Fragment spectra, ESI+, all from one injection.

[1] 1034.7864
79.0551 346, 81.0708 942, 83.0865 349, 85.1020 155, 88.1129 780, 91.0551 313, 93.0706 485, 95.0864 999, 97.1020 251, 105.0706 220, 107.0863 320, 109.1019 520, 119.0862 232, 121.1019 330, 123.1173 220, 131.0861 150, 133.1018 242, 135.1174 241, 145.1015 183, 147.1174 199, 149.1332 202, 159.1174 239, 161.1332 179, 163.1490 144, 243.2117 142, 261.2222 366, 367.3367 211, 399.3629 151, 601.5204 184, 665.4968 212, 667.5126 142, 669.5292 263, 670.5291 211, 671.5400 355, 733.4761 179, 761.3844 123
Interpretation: Ion formula probably C67H104NO7+. This ion alone may not settle the call. Eluted at 15.4 min.
Peaks: 79.0551 C6H7+ | 81.0708 C6H9+ | 83.0865 C6H11+ | 85.1020 C6H13+ | 88.1129 C5H14N+ | 91.0551 C7H7+ | 93.0706 C7H9+ | 95.0864 C7H11+ | 97.1020 C7H13+ | 105.0706 C8H9+ | 107.0863 C8H11+ | 109.1019 C8H13+ | 119.0862 C9H11+ | 121.1019 C9H13+ | 123.1173 C9H15+ | 131.0861 C10H11+ | 133.1018 C10H13+ | 135.1174 C10H15+ | 145.1015 C11H13+ | 147.1174 C11H15+ | 149.1332 C11H17+ | 159.1174 C12H15+ | 161.1332 C12H17+ | 163.1490 C12H19+ | 243.2117 C18H27+ | 261.2222 C18H29O+ | 367.3367 C27H43+ | 399.3629 C28H47O+ | 601.5204 C39H69O4+ | 665.4968 C46H65O3+ | 667.5126 C46H67O3+ | 669.5292 C46H69O3+ | 671.5400 C46H71O3+ | 733.4761 C48H63NO5+•

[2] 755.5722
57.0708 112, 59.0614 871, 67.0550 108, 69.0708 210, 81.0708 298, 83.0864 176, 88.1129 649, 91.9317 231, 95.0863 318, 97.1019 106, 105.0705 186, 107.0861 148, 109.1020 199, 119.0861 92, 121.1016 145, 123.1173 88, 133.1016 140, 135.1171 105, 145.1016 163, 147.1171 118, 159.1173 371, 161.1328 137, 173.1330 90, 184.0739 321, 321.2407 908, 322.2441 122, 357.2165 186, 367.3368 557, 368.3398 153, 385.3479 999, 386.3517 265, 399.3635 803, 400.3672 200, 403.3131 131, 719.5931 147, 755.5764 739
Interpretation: Ranked ion formulas (unconfirmed): C42H80N2O7P+ (score 0.12, explains 96%). Fragments with one fitting formula: 145.1016 C11H13+, 133.1016 C10H13+, 123.1173 C9H15+, 121.1016 C9H13+, 119.0861 C9H11+, 109.1020 C8H13+, 107.0861 C8H11+, 105.0705 C8H9+, 97.1019 C7H13+, 95.0863 C7H11+, 88.1129 C5H14N+, 83.0864 C6H11+, 81.0708 C6H9+, 69.0708 C5H9+, 67.0550 C5H7+, 59.0614 C2H7N2+, 57.0708 C4H9+. Eluted at 15.4 min.

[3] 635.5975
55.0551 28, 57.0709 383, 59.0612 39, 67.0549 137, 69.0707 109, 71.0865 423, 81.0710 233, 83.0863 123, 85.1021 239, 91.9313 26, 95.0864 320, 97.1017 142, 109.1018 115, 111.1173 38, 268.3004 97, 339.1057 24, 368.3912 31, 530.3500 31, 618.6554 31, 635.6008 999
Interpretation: Ion formula probably C41H79O4+. Eluted at 15.4 min.
Peaks: 55.0551 C4H7+ | 57.0709 C4H9+ | 67.0549 C5H7+ | 69.0707 C5H9+ | 71.0865 C5H11+ | 81.0710 C6H9+ | 83.0863 C6H11+ | 85.1021 C6H13+ | 95.0864 C7H11+ | 97.1017 C7H13+ | 109.1018 C8H13+ | 111.1173 C8H15+ | 635.6008 precursor

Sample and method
Organism: Homo sapiens
MS platform: Q-Exactive
Preparation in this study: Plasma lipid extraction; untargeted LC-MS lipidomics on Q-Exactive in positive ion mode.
Material: plasma
Clinical group: normal control
Method: positive mode LC-MS, Q-Exactive
Title: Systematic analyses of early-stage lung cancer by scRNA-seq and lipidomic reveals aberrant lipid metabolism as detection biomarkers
